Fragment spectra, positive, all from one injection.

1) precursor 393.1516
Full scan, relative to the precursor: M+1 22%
STRONG (over 20%): 216.0882 [C10H10N5O+], 240.0882 [C12H10N5O+], 300.1090 [C14H14N5O3+]. MEDIUM (5 to 20%): 110.0720 [C5H8N3+], 204.0872, 230.1050, 246.0971 [C10H16NO6+], 268.0850, 361.1228, 375.1384. WEAK (up to 5%): 149.0245, 172.0619, 240.1426, 258.0993, 272.1151 [C13H14N5O2+], 300.0285, 333.1322, 343.1139.
Tentatively COC(=O)NC(C(=O)OC)C(O)Cc1c(C)nc2n(C)c3nc[nH]c3c(=O)n12 (C16H20N6O6, [M+H]+). Likely class: Carboxylic acids and derivatives. (p = 0.67). Eluted at 6.8 min. CE 32.
Structure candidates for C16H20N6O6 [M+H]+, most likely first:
0.67 COC(=O)NC(C(=O)OC)C(O)Cc1c(C)nc2n(C)c3nc[nH]c3c(=O)n12
0.03 COC(=O)NC(CC(O)c1c(C)nc2n(C)c3nc[nH]c3c(=O)n12)C(=O)OC (in silico)
0.30 none of these

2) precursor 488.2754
STRONG (over 20%): 70.0653 [C4H8N+], 72.0809 [C4H10N+], 84.0444 [C4H6NO+], 84.0808 [C5H10N+], 86.0965 [C5H12N+], 102.0550 [C4H8NO2+], 110.0713 [C5H8N3+], 129.1026 [C6H13N2O+], 132.1027 [C6H14NO2+], 444.2849 [C25H38N3O4+], 488.2784 [C26H38N3O6+ (precursor)]. MEDIUM (5 to 20%): 87.0996, 101.0712 [C4H9N2O+], 112.0879 [C5H10N3+], 120.0808 [C8H10N+], 130.0500 [C5H8NO3+], 181.0617 [C8H9N2O3+], 185.1637, 197.1298, 201.1263 [C12H15N3+•], 227.0668 [C9H11N2O5+], 228.0698, 243.1353, 244.1375, 355.6579, 357.1145, 463.4732, 484.4894.
Best ion formula, uncertain: C26H38N3O6+. Another ion of the same compound would help confirm this. (p = 0.89) The spectrum may be mixed. Eluted at 6.7 min. CE 32.

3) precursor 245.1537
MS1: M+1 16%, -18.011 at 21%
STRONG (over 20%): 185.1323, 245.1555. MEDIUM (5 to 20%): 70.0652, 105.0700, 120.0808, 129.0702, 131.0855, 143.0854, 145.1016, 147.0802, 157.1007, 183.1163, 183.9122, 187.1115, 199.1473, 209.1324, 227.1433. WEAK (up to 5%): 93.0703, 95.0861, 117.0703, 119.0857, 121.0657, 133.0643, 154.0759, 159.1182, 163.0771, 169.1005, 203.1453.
Losses from the precursor: H2O to 227.1433, 2 H2O to 209.1324, CH2O2 to 199.1473, C2H4O2 to 185.1323. By mass alone: 145.1016 C11H13+, 143.0854 C11H11+, 131.0855 C10H11+, 129.0702 C10H9+, 119.0857 C9H11+, 117.0703 C9H9+, 105.0700 C8H9+, 95.0861 C7H11+, 93.0703 C7H9+, 70.0652 C4H8N+. Commonly read as 70.0652 (proline immonium), though other structures fit. Eluted at 6.8 min. CE 32.

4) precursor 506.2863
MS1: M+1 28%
STRONG (over 20%): 110.0714 [C5H8N3+], 506.2865 [C26H40N3O7+ (precursor)]. MEDIUM (5 to 20%): 156.0769 [C6H10N3O2+], 460.2802 [C25H38N3O5+]. WEAK (up to 5%): 69.0698, 70.0648, 83.0604 [C4H7N2+], 84.0445, 84.0807 [C5H10N+], 93.0449, 95.0605 [C5H7N2+], 112.0870 [C5H10N3+], 129.1015, 185.0948, 238.1561, 442.2723, 461.2655, 462.2988, 488.2726.
Likely formula C26H39N3O7 ([M+H]+, ion C26H40N3O7+). (p = 0.86). Eluted at 6.8 min. CE 32.

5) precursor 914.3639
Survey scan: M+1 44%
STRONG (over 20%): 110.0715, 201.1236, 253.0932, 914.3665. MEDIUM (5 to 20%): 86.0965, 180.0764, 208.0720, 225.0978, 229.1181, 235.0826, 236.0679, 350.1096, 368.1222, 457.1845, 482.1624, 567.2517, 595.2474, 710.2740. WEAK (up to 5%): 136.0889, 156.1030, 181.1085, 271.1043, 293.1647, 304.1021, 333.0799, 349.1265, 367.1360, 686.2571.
By mass alone: 110.0715 C5H8N3+, 86.0965 C5H12N+. Commonly read as 110.0715 (histidine immonium), though other structures fit. Eluted at 6.8 min. CE 32.

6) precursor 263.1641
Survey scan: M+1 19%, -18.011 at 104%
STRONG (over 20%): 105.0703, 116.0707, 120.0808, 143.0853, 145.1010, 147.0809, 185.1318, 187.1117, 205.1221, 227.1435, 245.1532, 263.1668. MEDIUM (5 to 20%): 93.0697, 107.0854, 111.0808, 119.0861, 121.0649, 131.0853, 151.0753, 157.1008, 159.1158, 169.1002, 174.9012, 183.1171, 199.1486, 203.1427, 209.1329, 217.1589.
Losses from the precursor: H2O to 245.1532, 2 H2O to 227.1435, 3 H2O to 209.1329, C2H4O2 to 203.1427. By mass alone: 157.1008 C12H13+, 145.1010 C11H13+, 143.0853 C11H11+, 131.0853 C10H11+, 121.0649 C8H9O+, 119.0861 C9H11+, 111.0808 C7H11O+, 107.0854 C8H11+, 105.0703 C8H9+, 93.0697 C7H9+. Eluted at 6.8 min. CE 32.

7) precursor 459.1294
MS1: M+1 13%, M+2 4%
STRONG (over 20%): 182.0496 [C6H8N5S+], 208.0288 [C7H6N5OS+], 327.0869 [C11H15N6O4S+ (piece *n1cnc2c(NC(=O)NC(C(=O)O)C(C)O)nc(SC)nc21)]. WEAK (up to 5%): 70.0654, 86.0967, 314.0897.
Likely CSc1nc(NC(=O)NC(C(=O)O)C(C)O)c2ncn(C3OC(CO)C(O)C3O)c2n1 (C16H22N6O8S, [M+H]+). Likely class: Purine nucleosides. (p = 0.74). Eluted at 6.8 min. CE 32.
Structure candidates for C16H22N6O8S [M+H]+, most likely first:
0.74 CSc1nc(NC(=O)NC(C(=O)O)C(C)O)c2ncn(C3OC(CO)C(O)C3O)c2n1
0.26 none of these

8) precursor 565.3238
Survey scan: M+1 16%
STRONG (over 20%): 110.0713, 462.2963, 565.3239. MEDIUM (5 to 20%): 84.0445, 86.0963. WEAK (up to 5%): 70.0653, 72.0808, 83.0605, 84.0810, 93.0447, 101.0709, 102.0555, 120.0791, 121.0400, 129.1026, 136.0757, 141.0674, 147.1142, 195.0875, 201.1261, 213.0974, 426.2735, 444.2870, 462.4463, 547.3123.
Tentative formulas, best first: C28H45N4O8+ (score 0.61, explains 94%). If right, neutral C28H44N4O8, [M+H]+. Assuming C28H45N4O8+: main product ions: 547.3123 C28H43N4O7+, 462.2963 C25H40N3O5+, 444.2870 C25H38N3O4+, 195.0875 C8H11N4O2+, 136.0757 C8H10NO+, 129.1026 C6H13N2O+, 110.0713 C5H8N3+, 86.0963 C5H12N+, 84.0810 C5H10N+, 84.0445 C4H6NO+, 83.0605 C4H7N2+, 72.0808 C4H10N+, 70.0653 C4H8N+. Eluted at 6.8 min. CE 32.

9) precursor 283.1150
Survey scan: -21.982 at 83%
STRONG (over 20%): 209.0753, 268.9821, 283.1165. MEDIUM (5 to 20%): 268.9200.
Best ion formula, uncertain: C12H20NaO6+. A better scan would help confirm this. Eluted at 6.8 min. CE 32.

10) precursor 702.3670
STRONG (over 20%): 72.0808 [C4H10N+], 84.0445 [C4H6NO+], 84.0809 [C5H10N+], 86.0965 [C5H12N+], 110.0715 [C5H8N3+], 129.1023 [C6H13N2O+], 159.0926 [C10H11N2+], 259.0929 [C10H15N2O6+]. MEDIUM (5 to 20%): 60.0446 [C2H6NO+], 70.0652 [C4H8N+], 74.0603 [C3H8NO+], 101.0715 [C4H9N2O+], 102.0549 [C4H8NO2+], 106.0502 [C3H8NO3+], 111.0751, 115.0503 [C4H7N2O2+], 129.0672, 130.0680, 157.0614 [C6H9N2O3+], 195.0822, 202.0815 [C7H12N3O4+], 213.0891 [C10H9N6+], 216.1356, 231.0988 [C10H11N6O+], 241.0811, 354.1659 [C16H24N3O6+], 372.1769, 471.2435 [C20H39O12+].
Best ion formula, uncertain: C30H52N7O12+. Another ion of the same compound would help confirm this. (p = 0.76) The spectrum may be mixed. Eluted at 6.8 min. CE 32.

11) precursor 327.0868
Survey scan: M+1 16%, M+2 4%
STRONG (over 20%): 182.0496 [C6H8N5S+], 208.0288 [C7H6N5OS+], 327.0858 [C11H15N6O4S+ (precursor)]. WEAK (up to 5%): 134.0463, 165.0229, 208.0629.
Tentatively CSc1nc(NC(=O)NC(C(=O)O)C(C)O)c2[nH]cnc2n1 (C11H14N6O4S, [M+H]+). (p = 0.55). Eluted at 6.8 min. CE 32.
Structure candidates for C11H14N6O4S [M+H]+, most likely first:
0.55 CSc1nc(NC(=O)NC(C(=O)O)C(C)O)c2[nH]cnc2n1
0.45 none of these

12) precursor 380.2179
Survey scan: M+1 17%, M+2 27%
STRONG (over 20%): 86.0965 [C5H12N+], 120.0810 [C8H10N+], 233.1649 [C14H21N2O+], 261.1597 [C15H21N2O2+]. MEDIUM (5 to 20%): 249.1234 [C13H17N2O3+], 267.1337 [C13H19N2O4+], 362.2076 [C19H28N3O4+]. WEAK (up to 5%): 130.0501, 243.1343.
Tentatively Leu-Phe-Thr, CC(C)CC(N)C(=O)NC(Cc1ccccc1)C(=O)NC(C(=O)O)C(C)O or a related isomer (C19H29N3O5, [M+H]+). Likely class: Polypeptides. (p = 0.52). Eluted at 6.8 min. CE 32.
Structure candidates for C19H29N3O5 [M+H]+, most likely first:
0.22 Ile-Phe-Thr, CCC(C)C(N)C(=O)NC(Cc1ccccc1)C(=O)NC(C(=O)O)C(C)O
0.19 Leu-Phe-Thr, CC(C)CC(N)C(=O)NC(Cc1ccccc1)C(=O)NC(C(=O)O)C(C)O
0.59 none of these

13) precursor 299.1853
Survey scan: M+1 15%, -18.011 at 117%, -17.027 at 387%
STRONG (over 20%): 145.1015 [C11H13+], 185.1330 [C14H17+], 205.1213, 227.1435 [C16H19O+], 245.1535 [C16H21O2+], 263.1659, 281.0495, 283.0377, 285.0315. MEDIUM (5 to 20%): 85.0647 [C5H9O+], 95.0854 [C7H11+], 105.0700 [C8H9+], 107.0853 [C8H11+], 111.0803 [C7H11O+], 121.0646 [C8H9O+], 129.0701 [C10H9+], 135.0804 [C9H11O+], 143.0863 [C11H11+], 147.0804 [C10H11O+], 159.1179 [C12H15+], 183.1173 [C14H15+], 187.1124 [C13H15O+], 199.1482 [C15H19+], 203.1441 [C14H19O+], 209.1329 [C16H17+], 265.0194, 267.0040, 281.1748 [C16H25O4+].
Likely formula C16H26O5 ([M+H]+, ion C16H27O5+). (p = 0.75). Eluted at 6.8 min. CE 32.

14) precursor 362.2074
STRONG (over 20%): 120.0811 [C8H10N+], 130.0500 [C5H8NO3+], 249.1241 [C13H17N2O3+], 362.2052 [C19H28N3O4+ (precursor)]. MEDIUM (5 to 20%): 60.0448 [C2H6NO+], 84.0445 [C4H6NO+], 86.0963 [C5H12N+], 110.0720 [C5H8N3+], 225.0994, 243.1346 [C11H19N2O4+], 249.1799, 259.1567, 287.1519 [C17H21NO3+•]. WEAK (up to 5%): 61.9933, 102.0545, 147.0795, 302.8046, 353.1959.
Best ion formula, uncertain: C19H28N3O4+. (p = 0.66) The spectrum may be mixed. Eluted at 6.8 min. CE 32.

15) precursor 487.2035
STRONG (over 20%): 84.0809 [C5H10N+], 86.0966 [C5H12N+], 88.0395 [C3H6NO2+], 110.0716 [C5H8N3+], 129.1025 [C6H13N2O+], 156.0771 [C6H10N3O2+], 201.1237 [C9H17N2O3+]. MEDIUM (5 to 20%): 70.0290 [C3H4NO+], 84.0445 [C4H6NO+], 87.0553 [C3H7N2O+], 87.1004, 102.0551 [C4H8NO2+], 111.0753, 132.1025 [C6H14NO2+], 138.0916 [C8H12NO+], 141.1027 [C7H13N2O+], 156.1030 [C8H14NO2+], 157.0799, 158.0928 [C6H12N3O2+], 183.1133 [C9H15N2O2+], 202.1269, 227.0662 [C9H11N2O5+], 229.1192 [C10H17N2O4+], 243.1346 [C11H19N2O4+], 249.0979, 267.1080, 460.2816, 461.2866.
Likely formula C20H30N4O10 ([M+H]+, ion C20H31N4O10+). A better scan would help confirm this. (p = 0.71) The spectrum may be mixed. Eluted at 6.7 min. CE 32.

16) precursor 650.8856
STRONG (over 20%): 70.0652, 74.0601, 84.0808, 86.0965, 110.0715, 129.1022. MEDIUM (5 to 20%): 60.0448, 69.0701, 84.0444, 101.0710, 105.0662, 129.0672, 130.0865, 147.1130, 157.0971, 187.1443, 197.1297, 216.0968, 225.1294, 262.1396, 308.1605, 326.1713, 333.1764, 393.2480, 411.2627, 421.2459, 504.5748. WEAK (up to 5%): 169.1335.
By mass alone: 157.0971 C7H13N2O2+, 147.1130 C6H15N2O2+, 130.0865 C6H12NO2+, 129.1022 C6H13N2O+, 110.0715 C5H8N3+, 105.0662 C3H9N2O2+, 101.0710 C4H9N2O+, 86.0965 C5H12N+, 84.0808 C5H10N+, 84.0444 C4H6NO+, 74.0601 C3H8NO+, 70.0652 C4H8N+, 69.0701 C5H9+, 60.0448 C2H6NO+. Commonly read as 110.0715 (histidine immonium), 86.0965 (leucine or isoleucine immonium), 84.0808 (lysine or pipecolate immonium), though other structures fit. The spectrum may be mixed. Eluted at 6.7 min. CE 32.

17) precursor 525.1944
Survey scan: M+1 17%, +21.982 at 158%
STRONG (over 20%): 110.0714 [C5H8N3+], 216.0886 [C10H10N5O+], 240.0876, 300.1094 [C14H14N5O3+], 393.1516 [C16H21N6O6+]. MEDIUM (5 to 20%): 70.0654 [C4H8N+], 84.0444 [C4H6NO+], 84.0809 [C5H10N+], 86.0968 [C5H12N+], 129.1032 [C6H13N2O+], 156.0776 [C6H10N3O2+], 204.0906, 230.1057, 268.0818 [C12H14NO6+], 333.1380, 361.1256, 375.1414. WEAK (up to 5%): 85.0298, 95.0599, 97.0293, 147.1142, 185.1015, 201.1240, 246.1003, 272.1137, 289.7816, 343.1182, 507.2980.
Tentatively COC(=O)NC(C(=O)OC)C(O)Cc1c(C)nc2n(C)c3c(ncn3C3OC(CO)C(O)C3O)c(=O)n12 (C21H28N6O10, [M+H]+). (p = 0.56). Eluted at 6.8 min. CE 32.
Structure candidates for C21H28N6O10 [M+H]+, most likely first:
0.56 COC(=O)NC(C(=O)OC)C(O)Cc1c(C)nc2n(C)c3c(ncn3C3OC(CO)C(O)C3O)c(=O)n12
0.44 none of these

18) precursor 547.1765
STRONG (over 20%): 415.1338 [C16H20N6NaO6+], 547.1708 [C21H28N6NaO10+ (precursor)]. MEDIUM (5 to 20%): 72.0810 [C4H10N+], 84.0445 [C4H6NO+], 84.0809 [C5H10N+], 86.0965 [C5H12N+], 110.0716 [C5H8N3+], 129.1022 [C6H13N2O+], 136.0755 [C8H10NO+], 223.1077 [C11H15N2O3+], 268.0802, 397.1230. WEAK (up to 5%): 74.0603, 101.0709, 102.0552, 365.0977, 383.1073, 538.2706.
Best ion formula, uncertain: C21H28N6NaO10+. Likely class: Purine nucleosides. (p = 0.69) The spectrum may be mixed. Eluted at 6.8 min. CE 32.
Structure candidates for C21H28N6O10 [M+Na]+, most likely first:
0.47 COC(=O)NC(C(=O)OC)C(O)Cc1c(C)nc2n(C)c3c(ncn3C3OC(CO)C(O)C3O)c(=O)n12
0.53 none of these

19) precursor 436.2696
STRONG (over 20%): 70.0653 [C4H8N+], 436.2685 [C24H38NO6+ (precursor)]. MEDIUM (5 to 20%): 81.0698 [C6H9+], 110.0714, 320.1858 [C18H26NO4+], 400.2484 [C24H34NO4+], 418.2578 [C24H36NO5+]. WEAK (up to 5%): 69.0697 [C5H9+], 79.0543 [C6H7+], 86.0963 [C5H12N+], 99.0801 [C6H11O+], 116.0709 [C5H10NO2+], 147.0807 [C10H11O+], 161.0957 [C11H13O+], 169.0999, 173.0956 [C12H13O+], 185.0983, 187.1085, 192.1019 [C11H14NO2+], 223.1109, 239.1461, 285.1501, 302.1740, 303.1596 [C18H23O4+], 335.1964, 353.2118 [C23H29O3+], 371.2170, 390.2452.
Best ion formula, uncertain: C24H38NO6+. (p = 0.89) The spectrum may be mixed. Eluted at 6.8 min. CE 32.

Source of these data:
Source: Homo sapiens
MS platform: Thermo Q Exactive HF-X Orbitrap
Birth outcome: Live birth
Material: seminal plasma
Clinical group: normal semen quality
Sample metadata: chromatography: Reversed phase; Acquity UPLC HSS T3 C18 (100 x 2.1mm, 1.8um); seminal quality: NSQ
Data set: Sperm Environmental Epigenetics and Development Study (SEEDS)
